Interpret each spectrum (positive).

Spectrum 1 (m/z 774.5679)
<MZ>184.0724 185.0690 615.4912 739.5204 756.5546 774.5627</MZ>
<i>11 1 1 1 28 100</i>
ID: A weak lead: PC 34:2;O, C42H80NO9P, [M+H]+. This scan alone may not settle the call. Estimated probability 0.59. Elutes at 4.3 min.
Peak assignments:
m/z 184.0724 C5H15NO4P+
m/z 756.5546 C42H79NO8P+
m/z 774.5627 C42H81NO9P+ precursor

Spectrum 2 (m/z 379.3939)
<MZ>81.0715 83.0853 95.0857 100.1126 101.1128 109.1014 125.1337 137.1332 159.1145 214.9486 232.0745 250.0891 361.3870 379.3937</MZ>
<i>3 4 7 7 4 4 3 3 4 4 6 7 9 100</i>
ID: Small ions: 137.1332 C10H17+, 109.1014 C8H13+, 100.1126 C6H14N+, 95.0857 C7H11+, 83.0853 C6H11+. No confident formula. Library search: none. Elutes at 4.1 min.

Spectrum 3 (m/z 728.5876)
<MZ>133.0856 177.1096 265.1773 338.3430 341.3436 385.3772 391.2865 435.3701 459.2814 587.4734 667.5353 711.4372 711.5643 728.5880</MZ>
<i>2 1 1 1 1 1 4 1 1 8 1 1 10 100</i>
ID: Likely formula C38H78O11 ([M+NH4]+, ion C38H82NO11+). Estimated probability 0.77. Elutes at 4.2 min.
Peak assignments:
m/z 338.3430 C22H44NO+
m/z 341.3436 C22H45O2+
m/z 435.3701 C24H51O6+
m/z 459.2814 C20H43O11+
m/z 667.5353 C36H75O10+
m/z 711.5643 C38H79O11+
m/z 728.5880 C38H82NO11+ precursor
Possible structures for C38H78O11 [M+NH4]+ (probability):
CCCCCCCCCCCCCCCCCCOCCOCCOCCOCCOCCOCCOCCOCCOCCOCCO, p=46%
CCCCCCCCCCCCCCCCOCC(C)OCC(C)OCCOCCOCCOCCOCCOCCOCCOCCO (in silico), p=3%
not listed, p=51%

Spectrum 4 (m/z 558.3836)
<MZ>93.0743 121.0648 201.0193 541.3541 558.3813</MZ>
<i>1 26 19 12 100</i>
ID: Best ion formula, uncertain: C30H56NO6S+. Estimated probability 0.73. Elutes at 4.5 min.
Peak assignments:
m/z 121.0648 C8H9O+
m/z 541.3541 C30H53O6S+
m/z 558.3813 C30H56NO6S+ precursor

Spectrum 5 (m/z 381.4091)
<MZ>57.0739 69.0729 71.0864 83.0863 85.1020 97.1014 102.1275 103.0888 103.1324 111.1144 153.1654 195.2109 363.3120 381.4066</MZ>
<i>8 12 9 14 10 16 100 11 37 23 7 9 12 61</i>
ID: Small ions: 102.1275 C6H16N+, 97.1014 C7H13+, 85.1020 C6H13+, 83.0863 C6H11+, 71.0864 C5H11+. No confident formula. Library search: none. Elutes at 4.4 min.

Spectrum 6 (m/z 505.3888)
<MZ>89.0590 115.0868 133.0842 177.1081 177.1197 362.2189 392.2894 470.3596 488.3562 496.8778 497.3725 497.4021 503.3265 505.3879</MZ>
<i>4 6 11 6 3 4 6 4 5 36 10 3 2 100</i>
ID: Small ions: 115.0868 C5H11N2O+, 89.0590 C4H9O2+. No confident formula. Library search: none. Elutes at 3.8 min.

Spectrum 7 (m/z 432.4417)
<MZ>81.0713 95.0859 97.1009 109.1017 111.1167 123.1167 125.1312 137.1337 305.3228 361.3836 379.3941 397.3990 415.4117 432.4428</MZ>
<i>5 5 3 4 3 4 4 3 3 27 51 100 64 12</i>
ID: Likely formula C26H54O3 ([M+NH4]+, ion C26H58NO3+). Estimated probability 0.75. Elutes at 4.1 min.
Peak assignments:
m/z 95.0859 C7H11+
m/z 109.1017 C8H13+
m/z 361.3836 C26H49+
m/z 379.3941 C26H51O+
m/z 415.4117 C26H55O3+
m/z 432.4428 C26H58NO3+ precursor
Possible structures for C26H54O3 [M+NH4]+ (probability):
hexacosane-1,3,25-triol, CC(O)CCCCCCCCCCCCCCCCCCCCCC(O)CCO, p=9%
OCCCCCCCCCCCCCCCCCCCCCCCCC(O)CO (in silico), p=5%
not listed, p=86%

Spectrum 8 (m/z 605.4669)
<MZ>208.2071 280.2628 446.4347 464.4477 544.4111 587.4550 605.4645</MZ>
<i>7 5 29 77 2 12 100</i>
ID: A weak lead: PE-Cer 30:1;O2, C32H65N2O6P, [M+H]+. Estimated probability 0.65. Elutes at 4.6 min.
Peak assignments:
m/z 208.2071 C14H26N+
m/z 280.2628 C18H34NO+
m/z 446.4347 C30H56NO+
m/z 464.4477 C30H58NO2+
m/z 587.4550 C32H64N2O5P+
m/z 605.4645 C32H66N2O6P+ precursor

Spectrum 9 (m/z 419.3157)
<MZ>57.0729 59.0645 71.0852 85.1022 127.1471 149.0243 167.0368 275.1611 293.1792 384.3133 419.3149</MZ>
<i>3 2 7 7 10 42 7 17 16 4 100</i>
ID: [M+H]+ of C26H42O4; a weak lead is Diisononyl phthalate, CC(C)CCCCCCOC(=O)c1ccccc1C(=O)OCCCCCCC(C)C or something close to it. This spectrum alone may not be enough to confirm it. Estimated probability 0.53. Elutes at 4.4 min.
Peak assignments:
m/z 71.0852 C5H11+
m/z 85.1022 C6H13+
m/z 127.1471 C9H19+
m/z 149.0243 C8H5O3+
m/z 419.3149 C26H43O4+ precursor
Possible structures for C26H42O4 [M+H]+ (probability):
Diisononyl phthalate, CC(C)CCCCCCOC(=O)c1ccccc1C(=O)OCCCCCCC(C)C, p=34%
Bis(3,5,5-trimethylhexyl) phthalate, CC(CCOC(=O)c1ccccc1C(=O)OCCC(C)CC(C)(C)C)CC(C)(C)C, p=4%
not listed, p=62%

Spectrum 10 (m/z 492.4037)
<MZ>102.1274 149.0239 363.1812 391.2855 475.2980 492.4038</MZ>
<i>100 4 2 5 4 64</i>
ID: Best ion formula, uncertain: C30H54NO4+. Estimated probability 0.81. Elutes at 3.8 min.
Peak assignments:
m/z 391.2855 C24H39O4+
m/z 492.4038 C30H54NO4+ precursor

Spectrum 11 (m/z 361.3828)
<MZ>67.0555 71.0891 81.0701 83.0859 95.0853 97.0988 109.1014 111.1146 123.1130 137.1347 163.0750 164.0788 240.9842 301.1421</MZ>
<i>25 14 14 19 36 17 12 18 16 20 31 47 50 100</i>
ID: Small ions: 109.1014 C8H13+, 95.0853 C7H11+, 83.0859 C6H11+, 81.0701 C6H9+. No confident formula. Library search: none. Elutes at 4.1 min.

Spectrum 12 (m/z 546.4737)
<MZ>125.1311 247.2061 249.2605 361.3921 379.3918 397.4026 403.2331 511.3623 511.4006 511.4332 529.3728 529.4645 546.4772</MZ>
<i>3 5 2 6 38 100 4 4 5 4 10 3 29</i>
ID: Tentative formulas, best first: C31H64NO6+ 0.53. If right, neutral C31H60O6, [M+NH4]+. Assuming C31H64NO6+: assigned ions: 397.4026 C26H53O2+, 379.3918 C26H51O+, 247.2061 C17H27O+. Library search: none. Elutes at 4.5 min.

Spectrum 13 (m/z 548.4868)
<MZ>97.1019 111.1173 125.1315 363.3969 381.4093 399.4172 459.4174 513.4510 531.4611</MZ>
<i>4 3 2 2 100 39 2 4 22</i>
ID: Mass differences fit NH3 to 531.4611. Tentative formulas, best first: C31H66NO6+ 0.85. If right, neutral C31H62O6, [M+NH4]+. Assuming C31H66NO6+: main product ions: 531.4611 C31H63O6+, 513.4510 C31H61O5+, 399.4172 C26H55O2+, 381.4093 C26H53O+. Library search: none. Elutes at 4.4 min.

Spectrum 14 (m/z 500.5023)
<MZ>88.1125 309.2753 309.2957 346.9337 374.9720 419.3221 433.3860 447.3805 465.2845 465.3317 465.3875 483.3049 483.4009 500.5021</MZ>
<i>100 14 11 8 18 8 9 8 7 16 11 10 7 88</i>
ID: Small ions: 88.1125 C5H14N+. No confident formula. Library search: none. Elutes at 4.2 min.

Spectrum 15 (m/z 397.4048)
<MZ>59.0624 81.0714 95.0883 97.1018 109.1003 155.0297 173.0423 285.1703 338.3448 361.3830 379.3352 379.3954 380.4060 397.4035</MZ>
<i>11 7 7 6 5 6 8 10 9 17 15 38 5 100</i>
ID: Likely formula C26H52O2 ([M+H]+, ion C26H53O2+). Class: Fatty Acyls. Estimated probability 0.85. Elutes at 4.1 min.
Peak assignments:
m/z 97.1018 C7H13+
m/z 109.1003 C8H13+
m/z 361.3830 C26H49+
m/z 379.3954 C26H51O+
m/z 397.4035 C26H53O2+ precursor
Possible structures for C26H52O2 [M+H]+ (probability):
hexacosanoate, CCCCCCCCCCCCCCCCCCCCCCCCCC(=O)O, p=16%
11-hydroxyhexacosan-3-one, CCCCCCCCCCCCCCCC(O)CCCCCCCC(=O)CC, p=7%
26-hydroxy-2-hexacosanone, CC(=O)CCCCCCCCCCCCCCCCCCCCCCCCO, p=6%
not listed, p=71%

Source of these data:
Organism or sample type: Aedes albopictus
Sample metadata: time: 11 days post-oviposition; material: eggs; treatment: long day photoperiod (16h light:8h dark), non-diapause; method: QTOF positive mode
Project: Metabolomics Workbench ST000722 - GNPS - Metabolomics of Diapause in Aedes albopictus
Tags: Metabolomics Workbench, ST000722, MS analysis
